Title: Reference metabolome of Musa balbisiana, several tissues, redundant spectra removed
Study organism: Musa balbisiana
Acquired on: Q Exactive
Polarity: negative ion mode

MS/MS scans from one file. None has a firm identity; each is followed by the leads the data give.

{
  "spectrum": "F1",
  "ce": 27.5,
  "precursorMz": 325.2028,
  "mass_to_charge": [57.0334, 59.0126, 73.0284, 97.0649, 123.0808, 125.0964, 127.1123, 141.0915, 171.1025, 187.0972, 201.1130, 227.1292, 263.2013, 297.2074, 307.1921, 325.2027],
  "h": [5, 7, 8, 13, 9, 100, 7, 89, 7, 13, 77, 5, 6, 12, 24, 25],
  "annotation": ["", "", "", "", "", "", "C8H15O-", "C8H13O2-", "C9H15O3-", "C9H15O4-", "C10H17O4-", "C12H19O4- (loss of C6H10O)", "", "C17H29O4- (loss of CO)", "C18H27O4- (loss of H2O)", "precursor"]
}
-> C18H29O5-; most likely C18H30O5 as [M-H]-. No structure assigned.

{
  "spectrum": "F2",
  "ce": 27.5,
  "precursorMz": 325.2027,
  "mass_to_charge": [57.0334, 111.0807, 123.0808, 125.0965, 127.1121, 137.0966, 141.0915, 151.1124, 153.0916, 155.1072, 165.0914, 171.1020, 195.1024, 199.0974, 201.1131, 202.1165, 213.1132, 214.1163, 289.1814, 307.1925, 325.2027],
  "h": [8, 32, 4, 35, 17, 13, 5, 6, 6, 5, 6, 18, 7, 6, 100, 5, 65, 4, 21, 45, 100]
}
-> Precursor loses H2O to 307.1925, 2 H2O to 289.1814. Formula candidates: C18H29O5- (score 0.93, explains 40%). Top candidate: [M-H]- of C18H30O5. Assuming C18H29O5-: peaks explained: 307.1925 C18H27O4-, 289.1814 C18H25O3-, 213.1132 C11H17O4-, 201.1131 C10H17O4-, 199.0974 C10H15O4-, 195.1024 C11H15O3-, 155.1072 C9H15O2-, 153.0916 C9H13O2-, 151.1124 C10H15O-, 141.0915 C8H13O2-, 137.0966 C9H13O-, 125.0965 C8H13O-. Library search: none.

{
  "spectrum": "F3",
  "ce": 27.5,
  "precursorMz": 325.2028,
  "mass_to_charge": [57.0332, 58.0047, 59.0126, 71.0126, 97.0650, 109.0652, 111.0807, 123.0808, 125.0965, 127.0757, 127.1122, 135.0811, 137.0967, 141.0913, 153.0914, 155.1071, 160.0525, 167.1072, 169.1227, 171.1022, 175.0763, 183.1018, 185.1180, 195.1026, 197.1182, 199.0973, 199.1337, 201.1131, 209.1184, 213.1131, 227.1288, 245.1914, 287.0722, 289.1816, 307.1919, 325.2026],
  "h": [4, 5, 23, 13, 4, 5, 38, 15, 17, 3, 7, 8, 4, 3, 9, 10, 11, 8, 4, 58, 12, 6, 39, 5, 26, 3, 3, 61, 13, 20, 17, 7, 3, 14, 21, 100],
  "annotation": ["", "", "", "", "", "C7H9O-", "", "", "", "", "C8H15O-", "C9H11O-", "C9H13O-", "", "", "", "C10H8O2-•", "C10H15O2-", "", "C9H15O3-", "C11H11O2-", "", "C10H17O3-", "C11H15O3-", "C11H17O3-", "C10H15O4-", "C11H19O3-", "C10H17O4-", "C12H17O3-", "C11H17O4-", "C12H19O4- (loss of C6H10O)", "C17H25O- (loss of CH4O4)", "", "C18H25O3- (loss of 2 H2O)", "C18H27O4- (loss of H2O)", "precursor"]
}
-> A weak lead: FA 18:3;O3, C18H30O5, [M-H]-.

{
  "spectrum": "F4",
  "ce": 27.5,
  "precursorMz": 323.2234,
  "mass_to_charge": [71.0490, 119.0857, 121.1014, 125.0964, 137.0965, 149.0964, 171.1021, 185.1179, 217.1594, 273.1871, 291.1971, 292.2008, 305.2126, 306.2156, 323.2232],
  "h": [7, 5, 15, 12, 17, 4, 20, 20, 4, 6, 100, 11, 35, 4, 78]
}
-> Precursor loses H2O to 305.2126, CH4O to 291.1971. Formula candidates: C19H31O4- (score 0.87, explains 35%). Top candidate: [M-H]- of C19H32O4. Assuming C19H31O4-: assigned ions: 305.2126 C19H29O3-, 291.1971 C18H27O3-, 273.1871 C18H25O2-, 217.1594 C15H21O-, 185.1179 C10H17O3-, 171.1021 C9H15O3-. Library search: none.

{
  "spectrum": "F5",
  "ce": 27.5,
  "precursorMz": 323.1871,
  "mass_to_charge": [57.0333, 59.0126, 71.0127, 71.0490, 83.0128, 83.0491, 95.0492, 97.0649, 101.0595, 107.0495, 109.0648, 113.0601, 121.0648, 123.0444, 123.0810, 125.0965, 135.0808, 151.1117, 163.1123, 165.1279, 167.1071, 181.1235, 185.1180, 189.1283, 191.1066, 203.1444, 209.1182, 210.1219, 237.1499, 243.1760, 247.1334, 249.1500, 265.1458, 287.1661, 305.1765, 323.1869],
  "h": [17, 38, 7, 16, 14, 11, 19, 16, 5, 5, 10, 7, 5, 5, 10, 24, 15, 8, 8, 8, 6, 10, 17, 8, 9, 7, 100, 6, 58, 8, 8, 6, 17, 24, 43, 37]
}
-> Precursor loses H2O to 305.1765, 2 H2O to 287.1661. Formula candidates: C18H27O5- (score 0.89, explains 43%). Assuming C18H27O5-: assigned ions: 305.1765 C18H25O4-, 287.1661 C18H23O3-, 265.1458 C15H21O4-, 249.1500 C15H21O3-, 243.1760 C17H23O-, 237.1499 C14H21O3-, 209.1182 C12H17O3-, 203.1444 C14H19O-, 189.1283 C13H17O-, 185.1180 C10H17O3-, 181.1235 C11H17O2-, 163.1123 C11H15O-, 123.0810 C8H11O-. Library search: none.

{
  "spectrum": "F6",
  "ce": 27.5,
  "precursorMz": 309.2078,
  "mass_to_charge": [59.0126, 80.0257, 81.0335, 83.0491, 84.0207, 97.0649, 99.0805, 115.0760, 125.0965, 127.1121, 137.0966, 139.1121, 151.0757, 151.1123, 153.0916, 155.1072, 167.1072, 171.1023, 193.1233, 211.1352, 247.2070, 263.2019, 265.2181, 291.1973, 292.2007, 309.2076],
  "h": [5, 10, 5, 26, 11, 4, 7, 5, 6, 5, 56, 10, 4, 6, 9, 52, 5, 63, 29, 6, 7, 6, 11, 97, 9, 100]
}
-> Precursor loses H2O to 291.1973, CO2 to 265.2181. Fragments with one fitting formula: 80.0257 C3H2N3-. No formula scored well. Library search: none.

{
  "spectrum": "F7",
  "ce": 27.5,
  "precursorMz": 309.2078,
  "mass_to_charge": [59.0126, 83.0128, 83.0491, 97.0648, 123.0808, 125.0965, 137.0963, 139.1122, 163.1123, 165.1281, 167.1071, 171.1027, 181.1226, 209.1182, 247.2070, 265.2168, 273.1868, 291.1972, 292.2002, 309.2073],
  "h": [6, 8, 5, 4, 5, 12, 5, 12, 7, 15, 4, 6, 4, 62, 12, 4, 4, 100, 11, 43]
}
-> Precursor loses H2O to 291.1972. Formula candidates: C18H29O4- (score 0.96, explains 40%). Assuming C18H29O4-: fragments: 291.1972 C18H27O3-, 273.1868 C18H25O2-, 247.2070 C17H27O-, 209.1182 C12H17O3-, 171.1027 C9H15O3-, 165.1281 C11H17O-, 163.1123 C11H15O-. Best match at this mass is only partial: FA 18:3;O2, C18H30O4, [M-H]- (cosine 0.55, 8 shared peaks).

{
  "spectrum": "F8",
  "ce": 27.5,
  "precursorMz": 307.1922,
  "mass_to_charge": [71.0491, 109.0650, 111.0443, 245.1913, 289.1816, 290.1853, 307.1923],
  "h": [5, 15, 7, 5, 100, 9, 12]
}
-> Precursor loses H2O to 289.1816. Formula candidates: C18H27O4- (score 0.88, explains 38%). Assuming C18H27O4-: assigned ions: 289.1816 C18H25O3-, 245.1913 C17H25O-. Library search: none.

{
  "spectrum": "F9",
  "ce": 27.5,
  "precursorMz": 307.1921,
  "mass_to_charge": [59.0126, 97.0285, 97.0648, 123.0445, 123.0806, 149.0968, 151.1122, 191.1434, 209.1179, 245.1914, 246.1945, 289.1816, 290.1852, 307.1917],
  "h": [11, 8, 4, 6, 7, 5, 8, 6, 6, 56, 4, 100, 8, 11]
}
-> Precursor loses H2O to 289.1816. Formula candidates: C18H27O4- (score 0.95, explains 40%). Assuming C18H27O4-: fragment formulas: 289.1816 C18H25O3-, 245.1914 C17H25O-, 209.1179 C12H17O3-, 149.0968 C10H13O-, 123.0445 C7H7O2-. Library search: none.

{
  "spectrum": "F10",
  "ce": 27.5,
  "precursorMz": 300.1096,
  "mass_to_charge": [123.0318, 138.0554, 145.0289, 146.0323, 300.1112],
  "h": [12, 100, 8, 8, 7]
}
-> No formula scored well. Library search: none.

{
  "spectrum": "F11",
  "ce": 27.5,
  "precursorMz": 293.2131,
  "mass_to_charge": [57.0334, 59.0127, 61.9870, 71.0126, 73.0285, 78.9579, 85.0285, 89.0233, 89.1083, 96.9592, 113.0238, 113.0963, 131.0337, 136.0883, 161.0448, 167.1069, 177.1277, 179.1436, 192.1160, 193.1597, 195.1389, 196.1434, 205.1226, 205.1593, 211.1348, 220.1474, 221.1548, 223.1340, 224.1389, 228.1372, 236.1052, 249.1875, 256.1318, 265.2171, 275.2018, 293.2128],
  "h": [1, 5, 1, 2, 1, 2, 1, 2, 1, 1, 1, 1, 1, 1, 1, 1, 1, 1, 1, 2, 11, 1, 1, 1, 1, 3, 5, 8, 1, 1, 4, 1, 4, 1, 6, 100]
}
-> Formula candidates: C18H29O3- (score 0.87, explains 48%). Assuming C18H29O3-: peaks explained: 275.2018 C18H27O2-, 265.2171 C17H29O2-, 249.1875 C16H25O2-, 223.1340 C13H19O3-, 221.1548 C14H21O2-, 211.1348 C12H19O3-, 205.1593 C14H21O-, 195.1389 C12H19O2-, 193.1597 C13H21O-, 113.0238 C5H5O3-. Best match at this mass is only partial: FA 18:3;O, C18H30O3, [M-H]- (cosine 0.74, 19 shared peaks).

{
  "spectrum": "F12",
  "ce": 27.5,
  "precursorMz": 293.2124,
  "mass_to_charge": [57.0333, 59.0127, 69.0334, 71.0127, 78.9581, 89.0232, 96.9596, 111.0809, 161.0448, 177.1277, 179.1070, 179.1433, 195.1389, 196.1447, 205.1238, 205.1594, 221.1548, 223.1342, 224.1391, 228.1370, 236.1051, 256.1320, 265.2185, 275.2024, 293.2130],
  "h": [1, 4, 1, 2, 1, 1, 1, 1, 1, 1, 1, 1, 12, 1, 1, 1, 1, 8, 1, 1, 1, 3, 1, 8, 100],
  "annotation": ["", "", "", "", "", "", "", "C7H11O-", "", "", "", "", "C12H19O2- (loss of C6H10O)", "", "C13H17O2- (loss of C5H12O)", "C14H21O- (loss of C4H8O2)", "C14H21O2- (loss of C4H8O)", "C13H19O3- (loss of C5H10)", "", "", "", "", "C17H29O2- (loss of CO)", "C18H27O2- (loss of H2O)", "precursor"]
}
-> Best ion formula, uncertain: C18H29O3-. The call may need more than this one scan.

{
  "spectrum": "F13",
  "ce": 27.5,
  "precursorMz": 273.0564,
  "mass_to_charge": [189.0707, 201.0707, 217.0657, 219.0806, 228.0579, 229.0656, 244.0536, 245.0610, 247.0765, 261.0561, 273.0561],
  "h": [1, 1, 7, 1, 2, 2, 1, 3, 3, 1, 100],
  "annotation": ["C15H9- (loss of C3O3)", "C16H9- (loss of C2O3)", "C16H9O- (loss of C2O2)", "", "", "C17H9O- (loss of CO2)", "", "C17H9O2- (loss of CO)", "", "", "precursor"]
}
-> Best ion formula, uncertain: C18H9O3-.

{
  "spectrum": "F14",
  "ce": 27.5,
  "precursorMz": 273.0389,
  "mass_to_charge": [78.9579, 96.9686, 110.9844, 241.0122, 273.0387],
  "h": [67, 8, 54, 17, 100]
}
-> C7H14O9P-; most likely C7H15O9P as [M-H]-. No structure assigned.

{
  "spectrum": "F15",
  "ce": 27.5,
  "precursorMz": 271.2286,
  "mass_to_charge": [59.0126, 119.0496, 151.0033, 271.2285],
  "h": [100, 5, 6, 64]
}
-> Best ion formula, uncertain: C16H31O3-.

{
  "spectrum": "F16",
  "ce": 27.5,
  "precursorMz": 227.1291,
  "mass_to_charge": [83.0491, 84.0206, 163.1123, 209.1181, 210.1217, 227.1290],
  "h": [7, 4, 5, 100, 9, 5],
  "annotation": ["", "", "C11H15O- (loss of CH2O2 + H2O)", "C12H17O3- (loss of H2O)", "", "precursor"]
}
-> Best ion formula, uncertain: C12H19O4-. The call may need more than this one scan.
